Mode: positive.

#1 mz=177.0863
    x=100.0740 y=0.26 [C5H10NO+ (CH3NO3 lost)]
    x=102.0537 y=1.00 [C4H8NO2+ (C2H5NO2 lost)]
    x=103.0446 y=0.26
    x=113.0591 y=0.31
    x=131.8591 y=0.14
-> Ion formula probably C6H13N2O4+. Likely class: Carboxylic acids and derivatives. Elutes at 73 s.
Candidates for C6H12N2O4 [M+H]+, with the chance of each: Ethylenediaminediacetic acid, O=C(O)CNCCNCC(=O)O, p=30%; not listed, p=70%

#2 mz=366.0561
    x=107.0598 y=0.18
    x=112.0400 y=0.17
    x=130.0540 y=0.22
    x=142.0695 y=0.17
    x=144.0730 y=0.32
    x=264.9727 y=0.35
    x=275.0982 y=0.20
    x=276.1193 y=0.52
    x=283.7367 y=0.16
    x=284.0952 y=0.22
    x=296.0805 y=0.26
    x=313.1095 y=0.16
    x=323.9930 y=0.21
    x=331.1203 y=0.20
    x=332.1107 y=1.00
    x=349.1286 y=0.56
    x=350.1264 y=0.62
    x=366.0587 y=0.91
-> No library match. No formula scored well. By mass alone: 112.0400 C5H6NO2+. Elutes at 76 s.

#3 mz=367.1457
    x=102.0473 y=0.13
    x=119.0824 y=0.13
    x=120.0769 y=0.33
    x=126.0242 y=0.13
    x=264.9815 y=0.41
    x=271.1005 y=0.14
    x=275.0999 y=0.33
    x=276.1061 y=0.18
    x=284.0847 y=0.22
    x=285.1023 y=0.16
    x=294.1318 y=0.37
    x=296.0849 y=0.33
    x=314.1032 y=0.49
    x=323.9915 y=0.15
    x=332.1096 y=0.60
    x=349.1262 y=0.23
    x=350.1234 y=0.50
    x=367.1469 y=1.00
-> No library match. No formula scored well. Losses from the precursor: H2O + NH3 to 332.1096. Elutes at 79 s.

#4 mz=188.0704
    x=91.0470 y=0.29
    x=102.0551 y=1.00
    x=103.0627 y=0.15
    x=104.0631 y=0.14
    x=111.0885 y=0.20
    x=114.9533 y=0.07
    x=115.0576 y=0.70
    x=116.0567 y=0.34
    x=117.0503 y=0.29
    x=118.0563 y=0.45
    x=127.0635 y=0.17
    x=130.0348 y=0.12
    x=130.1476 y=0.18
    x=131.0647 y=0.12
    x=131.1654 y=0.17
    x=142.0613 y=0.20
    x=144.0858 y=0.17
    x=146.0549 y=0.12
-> Ion formula probably C11H10NO2+. Much of the strong signal is not assigned to this ion. Elutes at 122 s.

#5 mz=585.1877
    x=102.0576 y=0.01
    x=114.0493 y=0.06
    x=132.0651 y=0.14 [C5H10NO3+]
    x=133.0574 y=0.01
    x=292.1364 y=0.01
    x=293.0959 y=1.00
    x=294.0928 y=0.10 [C9H16N3O8+]
    x=442.7086 y=0.01
    x=506.2097 y=0.01
-> [2M+H]+ of C10H16N2O8; best candidate, uncertain: EDTA, O=C(O)CN(CCN(CC(=O)O)CC(=O)O)CC(=O)O. Another ion of the same compound would help confirm this. Elutes at 159 s.

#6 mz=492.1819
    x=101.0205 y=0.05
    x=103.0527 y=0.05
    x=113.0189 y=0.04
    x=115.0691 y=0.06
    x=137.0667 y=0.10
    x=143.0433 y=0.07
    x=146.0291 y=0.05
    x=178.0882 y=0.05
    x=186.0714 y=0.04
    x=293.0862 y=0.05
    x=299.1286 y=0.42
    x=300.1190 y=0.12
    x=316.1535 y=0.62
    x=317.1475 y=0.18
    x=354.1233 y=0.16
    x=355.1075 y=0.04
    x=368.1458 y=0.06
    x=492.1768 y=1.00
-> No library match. No formula scored well. Losses from the precursor: C6H8O6 to 316.1535. By mass alone: 143.0433 C5H7N2O3+. Elutes at 161 s.

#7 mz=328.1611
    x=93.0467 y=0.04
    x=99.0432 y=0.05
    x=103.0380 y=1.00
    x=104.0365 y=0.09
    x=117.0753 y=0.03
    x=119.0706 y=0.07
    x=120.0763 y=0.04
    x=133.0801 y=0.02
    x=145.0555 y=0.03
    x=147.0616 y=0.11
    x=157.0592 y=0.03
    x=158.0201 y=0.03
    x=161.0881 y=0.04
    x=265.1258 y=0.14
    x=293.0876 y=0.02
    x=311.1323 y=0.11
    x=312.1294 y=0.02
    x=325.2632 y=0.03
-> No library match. No formula scored well. Losses from the precursor: NH3 to 311.1323. By mass alone: 103.0380 C4H7O3+. Elutes at 201 s.

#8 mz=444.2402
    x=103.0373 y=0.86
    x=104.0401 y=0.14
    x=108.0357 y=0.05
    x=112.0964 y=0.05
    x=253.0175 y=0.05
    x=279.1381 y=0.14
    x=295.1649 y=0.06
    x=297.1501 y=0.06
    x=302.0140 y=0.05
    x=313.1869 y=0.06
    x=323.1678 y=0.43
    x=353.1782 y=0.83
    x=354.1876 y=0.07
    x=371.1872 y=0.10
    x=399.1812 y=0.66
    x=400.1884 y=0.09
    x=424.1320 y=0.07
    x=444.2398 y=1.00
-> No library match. No formula scored well. Losses from the precursor: C2H7N to 399.1812, C3H9NO2 to 353.1782. By mass alone: 103.0373 C4H7O3+. Elutes at 250 s.

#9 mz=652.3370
    x=133.0817 y=0.03
    x=309.1854 y=0.01
    x=371.2246 y=0.02
    x=415.2461 y=0.02
    x=459.2759 y=1.00 [C20H43O11+]
    x=460.2805 y=0.24
    x=461.2805 y=0.05
    x=652.3371 y=0.36 [C26H54NO17+ precursor]
-> C26H54NO17+; most likely C26H50O17 as [M+NH4]+. No structure assigned. Elutes at 269 s.
Candidates for C26H50O17 [M+NH4]+, with the chance of each: O=C(O)C1OC(OCCOCCOCCOCCOCCOCCOCCOCCOCCOCCO)C(O)C(O)C1O (in silico), p=20%; not listed, p=80%

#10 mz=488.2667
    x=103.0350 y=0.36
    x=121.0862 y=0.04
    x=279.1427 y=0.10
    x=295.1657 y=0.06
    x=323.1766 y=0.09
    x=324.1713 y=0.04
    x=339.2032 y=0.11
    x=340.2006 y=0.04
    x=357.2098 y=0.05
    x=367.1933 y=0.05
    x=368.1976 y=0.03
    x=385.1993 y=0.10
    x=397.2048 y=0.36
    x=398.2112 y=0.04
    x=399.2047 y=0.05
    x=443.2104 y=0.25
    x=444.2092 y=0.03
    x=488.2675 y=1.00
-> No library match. No formula scored well. Losses from the precursor: C2H7N to 443.2104, C3H9NO2 to 397.2048. Elutes at 278 s.

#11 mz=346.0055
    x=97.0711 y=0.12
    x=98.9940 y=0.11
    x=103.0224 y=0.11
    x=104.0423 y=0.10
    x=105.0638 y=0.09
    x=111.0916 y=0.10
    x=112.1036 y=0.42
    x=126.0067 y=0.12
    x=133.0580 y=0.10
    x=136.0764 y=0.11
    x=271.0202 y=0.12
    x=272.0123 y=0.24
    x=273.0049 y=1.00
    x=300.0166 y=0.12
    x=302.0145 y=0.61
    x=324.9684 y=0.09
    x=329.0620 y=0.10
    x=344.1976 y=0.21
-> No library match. No formula scored well. Losses from the precursor: CO2 to 302.0145. By mass alone: 111.0916 C6H11N2+. Elutes at 285 s.

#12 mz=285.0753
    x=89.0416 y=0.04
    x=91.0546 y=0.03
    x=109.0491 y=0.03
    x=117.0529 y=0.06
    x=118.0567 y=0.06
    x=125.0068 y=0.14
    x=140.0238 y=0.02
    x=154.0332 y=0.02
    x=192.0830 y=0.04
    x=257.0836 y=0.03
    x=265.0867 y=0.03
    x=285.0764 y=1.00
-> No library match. No formula scored well. By mass alone: 117.0529 C5H9O3+, 91.0546 C7H7+. Commonly read as 91.0546 (benzyl or tropylium), though other structures fit. Elutes at 285 s.

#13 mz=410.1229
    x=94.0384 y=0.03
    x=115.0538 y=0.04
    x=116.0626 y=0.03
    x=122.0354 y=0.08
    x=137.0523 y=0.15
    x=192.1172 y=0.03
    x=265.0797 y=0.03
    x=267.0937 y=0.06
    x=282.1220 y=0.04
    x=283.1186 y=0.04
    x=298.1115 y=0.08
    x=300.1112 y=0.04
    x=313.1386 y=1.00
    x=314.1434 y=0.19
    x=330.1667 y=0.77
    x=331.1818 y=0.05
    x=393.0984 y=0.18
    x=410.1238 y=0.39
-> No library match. Tentative formulas, best first: C14H24N3O9S+ (87% of fragment height). Losses from the precursor: NH3 to 393.0984, SO3 to 330.1667. Elutes at 293 s.

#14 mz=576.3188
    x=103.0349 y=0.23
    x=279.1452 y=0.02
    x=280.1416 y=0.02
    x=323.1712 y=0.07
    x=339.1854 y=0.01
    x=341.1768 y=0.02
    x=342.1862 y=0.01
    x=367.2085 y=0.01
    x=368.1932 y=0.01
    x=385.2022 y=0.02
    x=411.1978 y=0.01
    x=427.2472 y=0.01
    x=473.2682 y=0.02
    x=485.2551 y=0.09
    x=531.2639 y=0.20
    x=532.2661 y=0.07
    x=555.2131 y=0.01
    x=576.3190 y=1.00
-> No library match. No formula scored well. Losses from the precursor: C2H7N to 531.2639, C3H9NO2 to 485.2551. Elutes at 320 s.

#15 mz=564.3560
    x=133.0844 y=0.12 [C6H13O3+ (*CCOCCOCCO)]
    x=283.1758 y=0.03
    x=309.1896 y=0.05 [C14H29O7+ (*CCOCCOCCOCCOCCOCCOCCO)]
    x=327.1983 y=0.05 [C14H31O8+ (*OCCOCCOCCOCCOCCOCCOCCO)]
    x=353.2152 y=0.03
    x=371.2259 y=0.02
    x=397.2313 y=0.01
    x=415.2508 y=0.03
    x=441.2646 y=0.02
    x=459.2690 y=0.05
    x=460.2867 y=0.01
    x=503.3080 y=0.06 [C22H47O12+ (*OCCOCCOCCOCCOCCOCCOCCOCCOCCOCCOCCO)]
    x=504.3035 y=0.02
    x=529.3135 y=0.01
    x=547.3290 y=1.00 [C24H51O13+ (NH3 lost)]
    x=548.3268 y=0.18 [C23H50NO13+ (CH4 lost)]
    x=549.3347 y=0.06
    x=564.3567 y=0.27 [C24H54NO13+ precursor]
-> Likely dodecaethylene glycol, OCCOCCOCCOCCOCCOCCOCCOCCOCCOCCOCCOCCO (C24H50O13, [M+NH4]+). Likely class: Organooxygen compounds. Elutes at 323 s.
Candidates for C24H50O13 [M+NH4]+, with the chance of each: dodecaethylene glycol, OCCOCCOCCOCCOCCOCCOCCOCCOCCOCCOCCOCCO, p=79%; not listed, p=21%

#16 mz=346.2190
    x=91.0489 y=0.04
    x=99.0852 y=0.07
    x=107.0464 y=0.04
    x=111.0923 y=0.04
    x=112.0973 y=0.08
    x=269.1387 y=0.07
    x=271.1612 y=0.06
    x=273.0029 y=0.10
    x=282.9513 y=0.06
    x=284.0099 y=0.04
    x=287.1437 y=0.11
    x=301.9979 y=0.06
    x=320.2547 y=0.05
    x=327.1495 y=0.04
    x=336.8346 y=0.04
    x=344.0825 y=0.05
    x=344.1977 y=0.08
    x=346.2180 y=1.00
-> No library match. No formula scored well. Losses from the precursor: C3H9N to 287.1437. By mass alone: 111.0923 C6H11N2+. Elutes at 342 s.

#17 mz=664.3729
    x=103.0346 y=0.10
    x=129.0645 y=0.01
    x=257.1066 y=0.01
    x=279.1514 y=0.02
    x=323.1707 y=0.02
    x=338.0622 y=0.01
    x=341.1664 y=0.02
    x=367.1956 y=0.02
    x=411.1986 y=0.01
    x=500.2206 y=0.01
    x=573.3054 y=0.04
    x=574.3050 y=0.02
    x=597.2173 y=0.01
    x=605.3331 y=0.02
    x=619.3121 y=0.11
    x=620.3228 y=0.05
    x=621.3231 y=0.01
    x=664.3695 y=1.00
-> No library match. No formula scored well. Losses from the precursor: C2H7N to 619.3121, C3H9NO2 to 573.3054. Elutes at 353 s.

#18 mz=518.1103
    x=168.0683 y=0.06 [C5H12ClFN3+]
    x=176.0300 y=0.02
    x=262.0889 y=0.03
    x=283.0412 y=0.02
    x=289.0983 y=0.05
    x=296.0496 y=0.06
    x=297.0558 y=0.14
    x=298.0537 y=0.04 [C16H10ClFN3+]
    x=299.0552 y=0.04
    x=304.0613 y=0.03
    x=324.0677 y=0.65
    x=325.0688 y=0.12
    x=326.0645 y=0.18
    x=327.0666 y=0.02
    x=342.0777 y=0.25
    x=343.0806 y=0.05
    x=344.0749 y=0.08
    x=518.1097 y=1.00 [C24H22ClFN3O7+ precursor]
-> [M+H]+ of C24H21ClFN3O7; a weak lead is 1-hydroxymidazolam beta-glucuronide, O=C(O)C1OC(OCc2ncc3n2-c2ccc(Cl)cc2C(c2ccccc2F)=NC3)C(O)C(O)C1O or something close to it. Likely class: Benzodiazepines. Elutes at 381 s.
Candidates for C24H21ClFN3O7 [M+H]+, with the chance of each: 1-hydroxymidazolam beta-glucuronide, O=C(O)C1OC(OCc2ncc3n2-c2ccc(Cl)cc2C(c2ccccc2F)=NC3)C(O)C(O)C1O, p=65%; 4-hydroxymidazolam beta-glucuronide, Cc1ncc2n1-c1ccc(Cl)cc1C(c1ccccc1F)=NC2OC1OC(C(=O)O)C(O)C(O)C1O, p=5%; not listed, p=30%

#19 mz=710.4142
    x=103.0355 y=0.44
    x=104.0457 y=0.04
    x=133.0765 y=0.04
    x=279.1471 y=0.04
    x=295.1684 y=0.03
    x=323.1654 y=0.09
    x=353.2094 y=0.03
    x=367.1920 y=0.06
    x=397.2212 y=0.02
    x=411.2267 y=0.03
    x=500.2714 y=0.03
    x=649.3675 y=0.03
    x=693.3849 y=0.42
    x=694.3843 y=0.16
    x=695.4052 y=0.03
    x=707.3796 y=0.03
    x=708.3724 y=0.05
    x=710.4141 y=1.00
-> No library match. Tentative formulas, best first: C44H54F2N3O3+ (95% of fragment height). Losses from the precursor: NH3 to 693.3849. Elutes at 385 s.

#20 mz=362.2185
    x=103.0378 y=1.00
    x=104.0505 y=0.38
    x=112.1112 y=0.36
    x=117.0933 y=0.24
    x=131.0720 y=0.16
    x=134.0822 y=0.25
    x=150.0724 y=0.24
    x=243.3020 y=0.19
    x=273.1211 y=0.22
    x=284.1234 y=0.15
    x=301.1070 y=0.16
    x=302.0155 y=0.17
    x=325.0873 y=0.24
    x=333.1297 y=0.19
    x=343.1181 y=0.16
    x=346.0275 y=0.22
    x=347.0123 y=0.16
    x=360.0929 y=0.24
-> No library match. No formula scored well. By mass alone: 112.1112 C7H14N+, 103.0378 C4H7O3+. Elutes at 389 s.

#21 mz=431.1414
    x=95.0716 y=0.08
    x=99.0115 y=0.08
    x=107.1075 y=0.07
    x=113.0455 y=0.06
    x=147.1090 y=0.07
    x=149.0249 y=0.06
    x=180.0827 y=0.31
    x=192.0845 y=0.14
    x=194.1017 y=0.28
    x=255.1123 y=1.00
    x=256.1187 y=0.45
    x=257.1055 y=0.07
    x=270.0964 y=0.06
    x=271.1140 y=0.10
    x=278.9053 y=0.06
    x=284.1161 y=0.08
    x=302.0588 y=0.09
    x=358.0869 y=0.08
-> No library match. No formula scored well. Losses from the precursor: C6H8O6 to 255.1123. Elutes at 402 s.

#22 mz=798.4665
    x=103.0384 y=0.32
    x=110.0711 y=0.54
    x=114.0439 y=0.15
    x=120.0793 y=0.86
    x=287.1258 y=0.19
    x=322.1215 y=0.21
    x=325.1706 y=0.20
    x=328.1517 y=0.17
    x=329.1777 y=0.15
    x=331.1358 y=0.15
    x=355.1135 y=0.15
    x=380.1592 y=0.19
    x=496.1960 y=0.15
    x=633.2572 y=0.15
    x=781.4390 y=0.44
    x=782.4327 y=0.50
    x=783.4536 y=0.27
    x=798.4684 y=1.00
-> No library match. No formula scored well. Losses from the precursor: NH3 to 781.4390. By mass alone: 103.0384 C4H7O3+. Elutes at 406 s.

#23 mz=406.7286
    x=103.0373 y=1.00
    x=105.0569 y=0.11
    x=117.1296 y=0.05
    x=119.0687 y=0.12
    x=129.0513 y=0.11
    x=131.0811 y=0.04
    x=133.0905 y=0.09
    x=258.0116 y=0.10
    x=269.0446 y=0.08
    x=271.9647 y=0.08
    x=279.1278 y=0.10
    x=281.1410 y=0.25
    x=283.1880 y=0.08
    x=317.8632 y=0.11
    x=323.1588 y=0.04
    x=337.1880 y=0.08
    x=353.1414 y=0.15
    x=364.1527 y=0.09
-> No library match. No formula scored well. By mass alone: 119.0687 C5H11O3+, 103.0373 C4H7O3+. Elutes at 412 s.

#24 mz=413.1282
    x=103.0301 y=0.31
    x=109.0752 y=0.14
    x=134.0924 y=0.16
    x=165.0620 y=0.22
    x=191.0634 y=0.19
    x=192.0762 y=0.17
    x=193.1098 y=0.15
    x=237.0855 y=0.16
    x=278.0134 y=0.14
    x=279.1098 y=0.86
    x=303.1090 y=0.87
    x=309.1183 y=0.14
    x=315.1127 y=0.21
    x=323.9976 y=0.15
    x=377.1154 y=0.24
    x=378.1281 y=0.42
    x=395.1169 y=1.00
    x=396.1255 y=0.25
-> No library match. Tentative formulas, best first: C20H21N4O4S+ (88% of fragment height). Losses from the precursor: H2O to 395.1169. Elutes at 421 s.

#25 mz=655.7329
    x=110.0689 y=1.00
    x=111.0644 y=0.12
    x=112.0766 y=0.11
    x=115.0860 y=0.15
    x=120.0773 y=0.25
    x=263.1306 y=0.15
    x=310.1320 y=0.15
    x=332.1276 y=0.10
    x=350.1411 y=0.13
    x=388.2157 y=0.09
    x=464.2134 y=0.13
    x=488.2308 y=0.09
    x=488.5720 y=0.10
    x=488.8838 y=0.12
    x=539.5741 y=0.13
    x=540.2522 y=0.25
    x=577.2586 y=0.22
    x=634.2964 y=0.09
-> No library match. No formula scored well. By mass alone: 115.0860 C5H11N2O+, 112.0766 C6H10NO+. Elutes at 424 s.

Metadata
Organism or sample type: Homo sapiens
Acquired on: micrOTOF-Q II
This injection: method: reverse phase C18, ESI positive, micrOTOF-Q II; material: blood; extract: acetonitrile-methanol (1:1); clinical group: COVID-19 (SARS-CoV-2), hospitalized
Project: Randomized clinical trial for the treatment of moderate to severe cases of the disease caused by the new coronavirus-2019 with chloroquine and placebo versus chloroquine and colchicine
